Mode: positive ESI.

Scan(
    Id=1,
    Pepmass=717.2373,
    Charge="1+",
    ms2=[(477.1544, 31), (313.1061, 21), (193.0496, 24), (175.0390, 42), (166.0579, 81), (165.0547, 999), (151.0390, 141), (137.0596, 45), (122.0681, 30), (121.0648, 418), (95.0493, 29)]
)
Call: C35H41O16+; most likely C35H40O16 as [M+H]+. No structure assigned. Elutes at 190 s.
Peak assignments: 175.0390 C10H7O3+; 165.0547 C9H9O3+; 151.0390 C8H7O3+; 121.0648 C8H9O+

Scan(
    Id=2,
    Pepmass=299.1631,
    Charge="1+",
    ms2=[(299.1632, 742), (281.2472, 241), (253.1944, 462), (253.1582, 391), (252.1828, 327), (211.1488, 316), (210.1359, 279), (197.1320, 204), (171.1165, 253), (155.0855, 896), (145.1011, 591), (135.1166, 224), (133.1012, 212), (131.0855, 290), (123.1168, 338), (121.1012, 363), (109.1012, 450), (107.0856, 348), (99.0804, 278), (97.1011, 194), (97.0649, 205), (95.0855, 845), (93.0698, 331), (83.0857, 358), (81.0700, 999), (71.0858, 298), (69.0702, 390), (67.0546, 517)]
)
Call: Tentative composition C19H23O3+. Elutes at 231 s.
Peak assignments: 299.1632 C19H23O3+ precursor; 253.1582 C18H21O+ loss of CH2O2; 211.1488 C16H19+ loss of C3H4O3; 197.1320 C15H17+ loss of C4H6O3; 171.1165 C13H15+ loss of C6H8O3; 155.0855 C12H11+ loss of C7H12O3; 145.1011 C11H13+ loss of C8H10O3; 135.1166 C10H15+ loss of C9H8O3; 133.1012 C10H13+ loss of C9H10O3; 131.0855 C10H11+ loss of C9H12O3; 123.1168 C9H15+ loss of C10H8O3; 121.1012 C9H13+ loss of C10H10O3; 109.1012 C8H13+ loss of C11H10O3; 107.0856 C8H11+ loss of C11H12O3; 99.0804 C6H11O+; 97.1011 C7H13+; 97.0649 C6H9O+; 95.0855 C7H11+; 93.0698 C7H9+; 83.0857 C6H11+; 81.0700 C6H9+; 71.0858 C5H11+; 69.0702 C5H9+; 67.0546 C5H7+

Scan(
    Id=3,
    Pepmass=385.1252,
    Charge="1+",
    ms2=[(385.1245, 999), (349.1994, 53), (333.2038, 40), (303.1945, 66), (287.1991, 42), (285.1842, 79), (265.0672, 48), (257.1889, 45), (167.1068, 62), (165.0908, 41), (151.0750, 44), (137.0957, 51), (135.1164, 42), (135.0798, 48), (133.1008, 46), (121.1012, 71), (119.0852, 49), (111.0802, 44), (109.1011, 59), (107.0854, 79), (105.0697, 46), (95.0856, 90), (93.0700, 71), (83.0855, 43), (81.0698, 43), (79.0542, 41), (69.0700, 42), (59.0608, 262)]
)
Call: C19H22NaO7+; most likely C19H22O7 as [M+Na]+. No structure assigned. Elutes at 249 s.
Peak assignments: 385.1245 C19H22NaO7+ precursor; 265.0672 C11H14NaO6+ loss of C8H8O; 167.1068 C10H15O2+; 165.0908 C10H13O2+; 151.0750 C9H11O2+; 137.0957 C9H13O+; 135.1164 C10H15+; 135.0798 C9H11O+; 133.1008 C10H13+; 121.1012 C9H13+; 119.0852 C9H11+; 111.0802 C7H11O+; 109.1011 C8H13+; 107.0854 C8H11+; 105.0697 C8H9+; 95.0856 C7H11+; 93.0700 C7H9+; 83.0855 C6H11+; 81.0698 C6H9+; 79.0542 C6H7+; 69.0700 C5H9+

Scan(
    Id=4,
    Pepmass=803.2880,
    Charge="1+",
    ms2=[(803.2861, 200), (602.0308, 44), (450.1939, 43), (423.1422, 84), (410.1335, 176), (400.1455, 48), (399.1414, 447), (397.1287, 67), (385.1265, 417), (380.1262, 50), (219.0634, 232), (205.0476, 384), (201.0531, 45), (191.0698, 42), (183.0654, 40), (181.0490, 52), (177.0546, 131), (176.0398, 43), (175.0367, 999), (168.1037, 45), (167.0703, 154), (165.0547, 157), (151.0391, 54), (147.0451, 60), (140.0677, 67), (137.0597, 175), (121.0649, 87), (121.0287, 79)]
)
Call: C41H48NaO15+; most likely C41H48O15 as [M+Na]+. No structure assigned. Elutes at 193 s.
Ranked candidates for C41H48O15 [M+Na]+: COc1cc(C(O)C(CO)Oc2ccc(C(O)C(CO)Oc3c(OC)cc(C4Oc5c(OC)cc(C=CCO)cc5C4CO)cc3OC)cc2OC)ccc1O (in silico), p=0.21; something else, p=0.79
Peak assignments: 803.2861 C41H48NaO15+ precursor; 410.1335 C21H23NaO7+•; 399.1414 C20H24NaO7+; 397.1287 C22H21O7+; 219.0634 C10H12NaO4+; 205.0476 C9H10NaO4+; 201.0531 C10H10NaO3+; 191.0698 C11H11O3+; 183.0654 C9H11O4+; 181.0490 C9H9O4+; 177.0546 C10H9O3+; 175.0367 C8H8NaO3+; 167.0703 C9H11O3+; 165.0547 C9H9O3+; 151.0391 C8H7O3+; 121.0649 C8H9O+; 121.0287 C7H5O2+

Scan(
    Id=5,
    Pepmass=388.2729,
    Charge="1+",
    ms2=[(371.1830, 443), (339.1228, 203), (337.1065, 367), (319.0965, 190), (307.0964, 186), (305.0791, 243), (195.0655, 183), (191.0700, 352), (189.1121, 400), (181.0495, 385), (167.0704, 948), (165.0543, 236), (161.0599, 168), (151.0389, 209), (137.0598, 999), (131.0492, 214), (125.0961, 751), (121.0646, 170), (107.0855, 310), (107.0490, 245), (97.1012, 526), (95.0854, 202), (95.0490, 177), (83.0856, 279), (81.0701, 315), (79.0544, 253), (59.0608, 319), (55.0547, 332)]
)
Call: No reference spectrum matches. Formula: undetermined. By mass alone: 125.0961 C8H13O+, 107.0855 C8H11+, 97.1012 C7H13+, 95.0854 C7H11+, 83.0856 C6H11+, 81.0701 C6H9+, 79.0544 C6H7+, 59.0608 C2H7N2+, 55.0547 C4H7+. Elutes at 230 s.

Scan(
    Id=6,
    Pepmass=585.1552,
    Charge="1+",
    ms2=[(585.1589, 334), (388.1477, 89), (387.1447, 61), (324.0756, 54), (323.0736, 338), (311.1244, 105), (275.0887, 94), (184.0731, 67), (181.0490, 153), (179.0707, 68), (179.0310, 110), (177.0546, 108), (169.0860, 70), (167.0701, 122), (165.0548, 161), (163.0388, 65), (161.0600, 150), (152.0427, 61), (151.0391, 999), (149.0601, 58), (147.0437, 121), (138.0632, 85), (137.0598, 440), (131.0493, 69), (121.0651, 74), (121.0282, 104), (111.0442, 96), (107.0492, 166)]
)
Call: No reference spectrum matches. Ranked ion formulas (unconfirmed): C24H29N2O15+ (score 0.51, explains 96%); C27H30NaO13+ (score 0.13, explains 96%). Assuming C24H29N2O15+: fragments: 387.1447 C21H23O7+, 323.0736 C10H15N2O10+, 311.1244 C14H19N2O6+, 275.0887 C10H15N2O7+, 181.0490 C9H9O4+, 179.0707 C10H11O3+, 177.0546 C10H9O3+, 169.0860 C9H13O3+, 167.0701 C9H11O3+, 165.0548 C9H9O3+, 163.0388 C9H7O3+, 161.0600 C10H9O2+, 151.0391 C8H7O3+, 149.0601 C9H9O2+, 147.0437 C9H7O2+, 131.0493 C9H7O+, 121.0651 C8H9O+, 121.0282 C7H5O2+, 111.0442 C6H7O2+, 107.0492 C7H7O+. Elutes at 185 s.

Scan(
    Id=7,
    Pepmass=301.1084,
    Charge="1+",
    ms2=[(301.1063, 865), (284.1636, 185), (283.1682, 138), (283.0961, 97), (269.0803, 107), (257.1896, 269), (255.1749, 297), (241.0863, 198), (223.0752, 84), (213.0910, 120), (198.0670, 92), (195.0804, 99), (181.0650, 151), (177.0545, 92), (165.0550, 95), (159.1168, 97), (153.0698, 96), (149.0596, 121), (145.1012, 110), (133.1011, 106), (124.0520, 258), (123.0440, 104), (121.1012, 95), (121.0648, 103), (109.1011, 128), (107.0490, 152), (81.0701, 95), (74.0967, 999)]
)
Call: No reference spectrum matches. Formula: undetermined. By mass alone: 159.1168 C12H15+, 145.1012 C11H13+, 133.1011 C10H13+, 121.1012 C9H13+, 121.0648 C8H9O+, 109.1011 C8H13+, 81.0701 C6H9+, 74.0967 C4H12N+. Elutes at 200 s.

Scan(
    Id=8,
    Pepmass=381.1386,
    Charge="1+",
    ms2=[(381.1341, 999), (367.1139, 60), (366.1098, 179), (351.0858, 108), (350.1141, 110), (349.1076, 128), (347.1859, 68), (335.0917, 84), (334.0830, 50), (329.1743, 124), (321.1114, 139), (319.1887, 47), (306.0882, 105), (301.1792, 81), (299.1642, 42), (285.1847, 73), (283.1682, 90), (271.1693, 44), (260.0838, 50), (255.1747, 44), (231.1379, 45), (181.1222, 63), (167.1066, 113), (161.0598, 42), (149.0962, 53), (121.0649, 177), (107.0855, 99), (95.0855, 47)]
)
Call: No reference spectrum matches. Formula: undetermined. By mass alone: 149.0962 C10H13O+, 121.0649 C8H9O+, 107.0855 C8H11+, 95.0855 C7H11+. Elutes at 228 s.

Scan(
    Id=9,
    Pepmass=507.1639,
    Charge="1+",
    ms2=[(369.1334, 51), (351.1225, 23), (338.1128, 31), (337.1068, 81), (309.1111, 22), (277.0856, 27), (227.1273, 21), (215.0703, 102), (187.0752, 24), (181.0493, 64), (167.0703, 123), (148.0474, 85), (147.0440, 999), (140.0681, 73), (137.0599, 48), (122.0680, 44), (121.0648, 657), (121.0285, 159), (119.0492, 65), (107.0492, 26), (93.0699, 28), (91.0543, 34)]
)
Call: Tentative composition C28H27O9+. Elutes at 221 s.
Peak assignments: 369.1334 C21H21O6+ loss of C7H6O3; 337.1068 C20H17O5+ loss of C8H10O4; 215.0703 C13H11O3+; 181.0493 C9H9O4+; 167.0703 C9H11O3+; 147.0440 C9H7O2+; 121.0648 C8H9O+; 121.0285 C7H5O2+; 119.0492 C8H7O+

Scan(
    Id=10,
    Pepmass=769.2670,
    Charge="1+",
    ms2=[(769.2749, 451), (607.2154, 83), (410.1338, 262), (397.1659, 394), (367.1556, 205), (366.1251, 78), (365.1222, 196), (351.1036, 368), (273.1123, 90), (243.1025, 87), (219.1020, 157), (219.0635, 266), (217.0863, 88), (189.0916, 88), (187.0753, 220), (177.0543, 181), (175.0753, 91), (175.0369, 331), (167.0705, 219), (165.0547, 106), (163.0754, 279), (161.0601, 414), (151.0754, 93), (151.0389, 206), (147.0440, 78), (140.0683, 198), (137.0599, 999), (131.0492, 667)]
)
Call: C37H46NaO16+; most likely C37H46O16 as [M+Na]+. No structure assigned. Another ion of the same compound would help confirm this. Elutes at 179 s.
Peak assignments: 769.2749 C37H46NaO16+ precursor; 607.2154 C31H36NaO11+ loss of C6H10O5; 351.1036 C15H20NaO8+; 273.1123 C16H17O4+; 243.1025 C15H15O3+; 219.1020 C13H15O3+; 219.0635 C10H12NaO4+; 217.0863 C13H13O3+; 189.0916 C12H13O2+; 187.0753 C12H11O2+; 177.0543 C10H9O3+; 175.0753 C11H11O2+; 175.0369 C8H8NaO3+; 167.0705 C9H11O3+; 165.0547 C9H9O3+; 163.0754 C10H11O2+; 161.0601 C10H9O2+; 151.0754 C9H11O2+; 151.0389 C8H7O3+; 147.0440 C9H7O2+; 131.0492 C9H7O+

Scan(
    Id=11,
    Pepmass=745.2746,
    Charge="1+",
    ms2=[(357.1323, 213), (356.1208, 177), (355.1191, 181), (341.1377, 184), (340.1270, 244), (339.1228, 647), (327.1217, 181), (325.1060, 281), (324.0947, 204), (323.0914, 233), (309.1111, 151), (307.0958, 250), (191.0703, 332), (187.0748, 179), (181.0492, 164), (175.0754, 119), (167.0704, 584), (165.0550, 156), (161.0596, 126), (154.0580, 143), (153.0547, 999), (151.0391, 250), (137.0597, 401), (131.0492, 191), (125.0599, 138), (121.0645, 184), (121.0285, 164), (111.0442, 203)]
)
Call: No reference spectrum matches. Formula: undetermined. By mass alone: 153.0547 C8H9O3+, 125.0599 C7H9O2+, 111.0442 C6H7O2+. Elutes at 210 s.

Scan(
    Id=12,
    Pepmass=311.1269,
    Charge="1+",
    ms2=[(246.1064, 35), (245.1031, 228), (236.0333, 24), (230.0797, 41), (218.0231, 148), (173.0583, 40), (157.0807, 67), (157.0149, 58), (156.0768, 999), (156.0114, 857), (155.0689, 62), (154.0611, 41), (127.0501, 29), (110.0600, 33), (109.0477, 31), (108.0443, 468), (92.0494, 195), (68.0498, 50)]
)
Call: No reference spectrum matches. Formula: undetermined. By mass alone: 108.0443 C6H6NO+, 92.0494 C6H6N+. Elutes at 183 s.

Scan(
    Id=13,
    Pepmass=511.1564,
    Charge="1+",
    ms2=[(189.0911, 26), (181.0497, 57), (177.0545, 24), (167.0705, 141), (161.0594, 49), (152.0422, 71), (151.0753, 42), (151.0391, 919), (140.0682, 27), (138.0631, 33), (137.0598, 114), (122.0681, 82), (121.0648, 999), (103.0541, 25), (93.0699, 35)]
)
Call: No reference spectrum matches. Ranked ion formulas (unconfirmed): C22H27N2O12+ (score 0.24, explains 95%). By mass alone: 121.0648 C8H9O+. Elutes at 183 s.

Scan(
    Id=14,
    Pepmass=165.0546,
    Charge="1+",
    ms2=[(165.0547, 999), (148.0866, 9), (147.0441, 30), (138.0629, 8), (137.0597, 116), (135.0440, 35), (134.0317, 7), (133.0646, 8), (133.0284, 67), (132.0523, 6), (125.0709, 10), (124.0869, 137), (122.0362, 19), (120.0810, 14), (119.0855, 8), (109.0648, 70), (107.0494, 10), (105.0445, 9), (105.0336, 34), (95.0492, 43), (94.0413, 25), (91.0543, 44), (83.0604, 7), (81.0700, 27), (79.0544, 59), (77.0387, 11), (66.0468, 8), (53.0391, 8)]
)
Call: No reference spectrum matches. Formula: undetermined. Neutral losses: CH2O to 135.0440, CH4O to 133.0284, C2H2O3 to 91.0543, C3H2O3 to 79.0544. By mass alone: 109.0648 C7H9O+, 107.0494 C7H7O+, 105.0445 C6H5N2+, 95.0492 C6H7O+, 91.0543 C7H7+, 79.0544 C6H7+, 77.0387 C6H5+, 53.0391 C4H5+. Commonly read as 91.0543 (benzyl or tropylium), though other structures fit. Elutes at 190 s.

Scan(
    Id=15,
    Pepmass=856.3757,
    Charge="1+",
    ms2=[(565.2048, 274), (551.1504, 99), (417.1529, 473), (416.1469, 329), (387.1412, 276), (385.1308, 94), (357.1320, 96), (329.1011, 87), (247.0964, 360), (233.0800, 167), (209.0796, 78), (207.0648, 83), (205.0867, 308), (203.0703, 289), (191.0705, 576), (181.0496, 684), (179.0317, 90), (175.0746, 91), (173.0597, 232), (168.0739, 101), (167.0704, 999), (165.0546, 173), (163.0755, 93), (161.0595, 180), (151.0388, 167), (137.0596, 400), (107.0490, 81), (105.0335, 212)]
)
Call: C44H58NO16+; most likely C44H54O16 as [M+NH4]+. No structure assigned. Elutes at 216 s.
Peak assignments: 565.2048 C31H33O10+; 417.1529 C22H25O8+; 357.1320 C20H21O6+; 329.1011 C18H17O6+; 247.0964 C14H15O4+; 233.0800 C13H13O4+; 207.0648 C11H11O4+; 205.0867 C12H13O3+; 203.0703 C12H11O3+; 191.0705 C11H11O3+; 181.0496 C9H9O4+; 175.0746 C11H11O2+; 173.0597 C11H9O2+; 167.0704 C9H11O3+; 165.0546 C9H9O3+; 163.0755 C10H11O2+; 161.0595 C10H9O2+; 151.0388 C8H7O3+; 107.0490 C7H7O+; 105.0335 C7H5O+

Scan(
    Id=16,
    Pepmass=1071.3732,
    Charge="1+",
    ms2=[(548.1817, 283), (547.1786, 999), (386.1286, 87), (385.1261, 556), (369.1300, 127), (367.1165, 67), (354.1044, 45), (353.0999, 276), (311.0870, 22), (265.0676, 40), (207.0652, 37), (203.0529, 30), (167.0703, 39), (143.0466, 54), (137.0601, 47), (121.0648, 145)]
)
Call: Tentative composition C50H64NaO24+. Another ion of the same compound would help confirm this. Some main peaks are unassigned, so the spectrum may be mixed. Elutes at 191 s.

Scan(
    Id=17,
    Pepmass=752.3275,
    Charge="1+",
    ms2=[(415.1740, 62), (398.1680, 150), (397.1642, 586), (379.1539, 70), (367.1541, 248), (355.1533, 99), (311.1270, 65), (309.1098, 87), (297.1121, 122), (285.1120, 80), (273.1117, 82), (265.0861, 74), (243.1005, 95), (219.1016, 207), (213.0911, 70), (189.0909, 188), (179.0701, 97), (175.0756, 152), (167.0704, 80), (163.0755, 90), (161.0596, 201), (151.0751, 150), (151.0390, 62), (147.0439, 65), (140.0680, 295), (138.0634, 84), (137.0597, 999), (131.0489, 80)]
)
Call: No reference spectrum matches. Ranked ion formulas (unconfirmed): C28H54N3O20+ (score 0.23, explains 93%). Elutes at 203 s.

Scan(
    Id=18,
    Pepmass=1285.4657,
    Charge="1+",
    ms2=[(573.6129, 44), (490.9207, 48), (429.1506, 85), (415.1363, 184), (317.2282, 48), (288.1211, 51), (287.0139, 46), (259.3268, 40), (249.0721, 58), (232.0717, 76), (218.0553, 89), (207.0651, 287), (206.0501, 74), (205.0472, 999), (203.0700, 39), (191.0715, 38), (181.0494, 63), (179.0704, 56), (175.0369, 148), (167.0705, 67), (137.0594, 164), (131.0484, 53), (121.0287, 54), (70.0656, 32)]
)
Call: The ion is C66H77O26+. Another ion of the same compound would help confirm this. Some main peaks are unassigned, so the spectrum may be mixed. Elutes at 227 s.

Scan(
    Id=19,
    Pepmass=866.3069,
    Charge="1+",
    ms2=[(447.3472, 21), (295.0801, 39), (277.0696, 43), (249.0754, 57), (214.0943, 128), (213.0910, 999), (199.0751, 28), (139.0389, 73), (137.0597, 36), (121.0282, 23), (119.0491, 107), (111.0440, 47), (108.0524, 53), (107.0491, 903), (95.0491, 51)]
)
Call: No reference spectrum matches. Formula: undetermined. By mass alone: 107.0491 C7H7O+, 95.0491 C6H7O+. Elutes at 205 s.

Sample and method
Organism: Mus musculus
MS platform: Q Exactive
Study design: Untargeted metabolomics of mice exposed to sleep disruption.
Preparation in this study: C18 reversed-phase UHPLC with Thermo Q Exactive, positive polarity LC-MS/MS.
Strain: C57BL/6N
Treatment: sleep disruption (group not specified)
Method: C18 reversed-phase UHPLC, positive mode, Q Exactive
Project: ONR MouseStudy
MassIVE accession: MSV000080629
